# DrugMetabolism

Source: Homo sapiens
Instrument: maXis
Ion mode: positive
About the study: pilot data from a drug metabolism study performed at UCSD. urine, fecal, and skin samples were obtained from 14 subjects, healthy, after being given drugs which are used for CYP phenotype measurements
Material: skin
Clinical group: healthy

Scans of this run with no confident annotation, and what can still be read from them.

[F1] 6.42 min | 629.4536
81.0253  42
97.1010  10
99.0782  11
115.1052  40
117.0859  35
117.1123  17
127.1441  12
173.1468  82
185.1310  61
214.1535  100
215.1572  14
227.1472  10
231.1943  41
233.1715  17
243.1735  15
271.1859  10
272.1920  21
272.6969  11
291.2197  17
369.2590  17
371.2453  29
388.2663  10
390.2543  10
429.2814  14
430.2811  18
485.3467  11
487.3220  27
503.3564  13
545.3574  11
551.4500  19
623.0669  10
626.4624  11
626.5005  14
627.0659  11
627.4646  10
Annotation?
By mass alone: 117.1123 C4H13N4+, 97.1010 C7H13+. Formula: undetermined. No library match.

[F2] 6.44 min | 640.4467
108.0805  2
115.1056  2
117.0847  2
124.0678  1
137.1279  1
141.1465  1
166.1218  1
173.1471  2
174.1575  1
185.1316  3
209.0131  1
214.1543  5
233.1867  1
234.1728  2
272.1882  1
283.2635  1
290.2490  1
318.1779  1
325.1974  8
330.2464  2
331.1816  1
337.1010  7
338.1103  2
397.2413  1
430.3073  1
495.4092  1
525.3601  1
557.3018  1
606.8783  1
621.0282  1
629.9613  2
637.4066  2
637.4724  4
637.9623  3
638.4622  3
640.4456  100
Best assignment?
By mass alone: 174.1575 C8H20N3O+, 108.0805 C7H10N+. Formula: undetermined. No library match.

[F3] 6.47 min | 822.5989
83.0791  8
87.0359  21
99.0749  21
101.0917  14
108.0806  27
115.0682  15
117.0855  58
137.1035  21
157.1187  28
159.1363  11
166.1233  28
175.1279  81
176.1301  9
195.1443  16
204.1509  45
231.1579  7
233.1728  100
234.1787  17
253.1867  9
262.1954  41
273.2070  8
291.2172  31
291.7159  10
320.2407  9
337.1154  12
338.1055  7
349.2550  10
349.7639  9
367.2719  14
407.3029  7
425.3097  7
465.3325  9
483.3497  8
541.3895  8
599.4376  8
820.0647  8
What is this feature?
By mass alone: 166.1233 C10H16NO+, 108.0806 C7H10N+. Formula: undetermined. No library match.

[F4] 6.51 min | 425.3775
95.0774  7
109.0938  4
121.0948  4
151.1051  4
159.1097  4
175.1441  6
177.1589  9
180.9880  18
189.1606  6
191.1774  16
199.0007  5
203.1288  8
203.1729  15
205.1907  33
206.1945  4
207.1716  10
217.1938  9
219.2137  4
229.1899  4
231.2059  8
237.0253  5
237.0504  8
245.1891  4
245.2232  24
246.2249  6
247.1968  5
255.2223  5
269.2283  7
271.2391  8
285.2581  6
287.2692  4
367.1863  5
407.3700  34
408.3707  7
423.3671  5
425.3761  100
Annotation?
Composition C30H49O+; not identified further.

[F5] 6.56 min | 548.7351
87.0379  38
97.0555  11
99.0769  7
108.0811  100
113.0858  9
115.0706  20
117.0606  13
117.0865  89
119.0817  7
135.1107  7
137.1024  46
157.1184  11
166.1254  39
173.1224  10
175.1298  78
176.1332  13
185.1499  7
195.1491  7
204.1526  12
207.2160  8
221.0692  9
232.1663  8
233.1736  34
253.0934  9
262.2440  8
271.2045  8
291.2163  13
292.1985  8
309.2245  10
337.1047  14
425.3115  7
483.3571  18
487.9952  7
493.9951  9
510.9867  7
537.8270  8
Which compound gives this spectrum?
By mass alone: 135.1107 C5H15N2O2+, 108.0811 C7H10N+. Formula: undetermined. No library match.

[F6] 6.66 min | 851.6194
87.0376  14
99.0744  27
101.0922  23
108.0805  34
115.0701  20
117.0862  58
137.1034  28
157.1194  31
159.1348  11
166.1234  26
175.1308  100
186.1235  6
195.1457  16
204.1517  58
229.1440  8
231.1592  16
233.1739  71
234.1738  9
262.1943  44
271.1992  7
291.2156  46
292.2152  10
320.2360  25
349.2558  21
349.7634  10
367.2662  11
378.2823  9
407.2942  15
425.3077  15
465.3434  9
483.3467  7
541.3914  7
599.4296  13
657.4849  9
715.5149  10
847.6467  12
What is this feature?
By mass alone: 166.1234 C10H16NO+, 108.0805 C7H10N+. Formula: undetermined. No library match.

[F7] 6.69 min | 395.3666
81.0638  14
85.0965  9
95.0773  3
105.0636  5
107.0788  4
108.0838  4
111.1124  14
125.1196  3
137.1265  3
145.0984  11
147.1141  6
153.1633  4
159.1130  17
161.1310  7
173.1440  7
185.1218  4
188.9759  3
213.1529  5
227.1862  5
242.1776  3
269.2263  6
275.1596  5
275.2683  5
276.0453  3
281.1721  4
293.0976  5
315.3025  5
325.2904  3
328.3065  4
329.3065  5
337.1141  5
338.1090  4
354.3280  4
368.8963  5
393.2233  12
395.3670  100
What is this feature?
Best ion formula, uncertain: C29H47+. This scan alone may not settle the call.

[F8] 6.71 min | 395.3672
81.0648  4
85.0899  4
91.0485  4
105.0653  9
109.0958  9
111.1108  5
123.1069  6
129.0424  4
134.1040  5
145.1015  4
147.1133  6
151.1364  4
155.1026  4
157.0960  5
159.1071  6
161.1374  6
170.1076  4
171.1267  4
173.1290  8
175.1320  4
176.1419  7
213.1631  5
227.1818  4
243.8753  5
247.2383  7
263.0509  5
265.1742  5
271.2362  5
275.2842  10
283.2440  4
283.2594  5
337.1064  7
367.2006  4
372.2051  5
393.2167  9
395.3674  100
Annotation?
Best ion formula, uncertain: C29H47+. This scan alone may not settle the call.

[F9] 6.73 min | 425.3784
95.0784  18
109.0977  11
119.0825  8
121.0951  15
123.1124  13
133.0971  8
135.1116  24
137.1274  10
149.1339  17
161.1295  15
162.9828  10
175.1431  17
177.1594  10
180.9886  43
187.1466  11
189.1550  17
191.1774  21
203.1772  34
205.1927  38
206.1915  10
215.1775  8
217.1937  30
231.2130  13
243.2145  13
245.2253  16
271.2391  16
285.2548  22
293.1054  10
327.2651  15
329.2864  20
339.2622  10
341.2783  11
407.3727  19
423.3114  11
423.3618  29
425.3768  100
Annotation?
Composition C30H49O+; not identified further.

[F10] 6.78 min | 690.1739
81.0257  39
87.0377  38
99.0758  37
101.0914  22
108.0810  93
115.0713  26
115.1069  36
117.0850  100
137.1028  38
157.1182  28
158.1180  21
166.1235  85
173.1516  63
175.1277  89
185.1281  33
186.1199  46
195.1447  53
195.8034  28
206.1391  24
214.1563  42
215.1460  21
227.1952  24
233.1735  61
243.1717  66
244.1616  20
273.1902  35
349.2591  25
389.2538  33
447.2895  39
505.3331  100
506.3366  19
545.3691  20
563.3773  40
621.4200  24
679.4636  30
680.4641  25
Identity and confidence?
By mass alone: 166.1235 C10H16NO+, 108.0810 C7H10N+. Formula: undetermined. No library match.

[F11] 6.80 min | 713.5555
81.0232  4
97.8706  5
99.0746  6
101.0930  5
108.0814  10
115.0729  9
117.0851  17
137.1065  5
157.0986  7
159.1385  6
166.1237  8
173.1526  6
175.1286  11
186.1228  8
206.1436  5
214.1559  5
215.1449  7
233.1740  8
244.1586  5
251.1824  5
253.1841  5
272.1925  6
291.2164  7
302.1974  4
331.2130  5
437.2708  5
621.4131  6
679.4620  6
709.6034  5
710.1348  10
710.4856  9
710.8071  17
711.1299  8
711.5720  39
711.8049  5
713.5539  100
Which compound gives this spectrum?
By mass alone: 166.1237 C10H16NO+, 159.1385 C9H19O2+, 108.0814 C7H10N+. Formula: undetermined. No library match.

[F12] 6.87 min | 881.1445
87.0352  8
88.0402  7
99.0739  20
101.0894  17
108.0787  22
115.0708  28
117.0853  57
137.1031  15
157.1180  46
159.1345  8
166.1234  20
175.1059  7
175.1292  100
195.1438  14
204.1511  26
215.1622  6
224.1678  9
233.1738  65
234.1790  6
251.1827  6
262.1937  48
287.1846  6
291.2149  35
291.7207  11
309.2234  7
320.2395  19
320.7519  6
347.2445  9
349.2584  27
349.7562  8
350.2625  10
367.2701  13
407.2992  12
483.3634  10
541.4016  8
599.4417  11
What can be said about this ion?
By mass alone: 166.1234 C10H16NO+, 88.0402 C3H6NO2+. Formula: undetermined. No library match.

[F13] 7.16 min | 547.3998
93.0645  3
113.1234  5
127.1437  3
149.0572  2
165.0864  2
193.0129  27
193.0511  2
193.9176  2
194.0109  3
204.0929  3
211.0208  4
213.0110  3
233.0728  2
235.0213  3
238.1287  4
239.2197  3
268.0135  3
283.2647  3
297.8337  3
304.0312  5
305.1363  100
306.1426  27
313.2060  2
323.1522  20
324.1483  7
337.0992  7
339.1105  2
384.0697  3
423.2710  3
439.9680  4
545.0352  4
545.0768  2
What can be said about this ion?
Ion C33H55O6+, likely [M+H]+ of C33H54O6; structure open. Class: Benzene and substituted derivatives.
Chance of each structure for C33H54O6 [M+H]+: Tris(2-ethylhexyl)trimellitate, CCCCC(CC)COC(=O)c1ccc(C(=O)OCC(CC)CCCC)c(C(=O)OCC(CC)CCCC)c1 (0.30); trioctyl benzene-1,2,4-tricarboxylate, CCCCCCCCOC(=O)c1ccc(C(=O)OCCCCCCCC)c(C(=O)OCCCCCCCC)c1 (0.14); tris(6-methylheptyl) benzene-1,2,4-tricarboxylate, CC(C)CCCCCOC(=O)c1ccc(C(=O)OCCCCCC(C)C)c(C(=O)OCCCCCC(C)C)c1 (0.09); trioctan-2-yl benzene-1,2,4-tricarboxylate, CCCCCCC(C)OC(=O)c1ccc(C(=O)OC(C)CCCCCC)c(C(=O)OC(C)CCCCCC)c1 (0.04); other (0.43)
Fragment ions: 193.0129 C9H5O5+; 305.1363 C17H21O5+

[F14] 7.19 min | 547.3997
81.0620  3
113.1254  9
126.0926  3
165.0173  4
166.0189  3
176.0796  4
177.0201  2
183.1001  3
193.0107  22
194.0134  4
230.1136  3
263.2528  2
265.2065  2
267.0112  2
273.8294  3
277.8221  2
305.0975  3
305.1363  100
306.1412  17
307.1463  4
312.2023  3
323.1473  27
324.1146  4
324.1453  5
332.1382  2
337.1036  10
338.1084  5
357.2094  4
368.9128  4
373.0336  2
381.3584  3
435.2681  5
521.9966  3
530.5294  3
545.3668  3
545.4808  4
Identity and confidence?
Ion C33H55O6+, likely [M+H]+ of C33H54O6; structure open. This scan alone may not settle the call.
Chance of each structure for C33H54O6 [M+H]+: Tris(2-ethylhexyl)trimellitate, CCCCC(CC)COC(=O)c1ccc(C(=O)OCC(CC)CCCC)c(C(=O)OCC(CC)CCCC)c1 (0.17); trioctyl benzene-1,2,4-tricarboxylate, CCCCCCCCOC(=O)c1ccc(C(=O)OCCCCCCCC)c(C(=O)OCCCCCCCC)c1 (0.13); other (0.70)
Fragment ions: 193.0107 C9H5O5+; 305.1363 C17H21O5+; 323.1473 C17H23O6+; 435.2681 C25H39O6+

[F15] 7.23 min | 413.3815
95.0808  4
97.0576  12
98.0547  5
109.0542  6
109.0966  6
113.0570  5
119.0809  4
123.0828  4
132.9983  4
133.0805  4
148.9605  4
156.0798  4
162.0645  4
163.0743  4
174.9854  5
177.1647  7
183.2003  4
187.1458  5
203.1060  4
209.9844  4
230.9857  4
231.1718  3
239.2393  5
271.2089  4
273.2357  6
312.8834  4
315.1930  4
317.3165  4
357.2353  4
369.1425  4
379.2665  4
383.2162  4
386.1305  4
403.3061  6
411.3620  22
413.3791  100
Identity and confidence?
Best ion formula, uncertain: C29H49O+. This scan alone may not settle the call.

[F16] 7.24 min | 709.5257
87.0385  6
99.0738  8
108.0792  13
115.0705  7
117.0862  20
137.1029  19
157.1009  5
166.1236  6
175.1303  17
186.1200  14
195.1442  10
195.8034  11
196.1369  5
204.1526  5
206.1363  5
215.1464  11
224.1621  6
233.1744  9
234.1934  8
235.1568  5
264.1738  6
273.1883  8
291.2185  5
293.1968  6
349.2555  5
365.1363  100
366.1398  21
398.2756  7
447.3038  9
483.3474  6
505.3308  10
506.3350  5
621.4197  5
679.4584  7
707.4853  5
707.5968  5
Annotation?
By mass alone: 166.1236 C10H16NO+, 157.1009 C12H13+. Formula: undetermined. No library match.
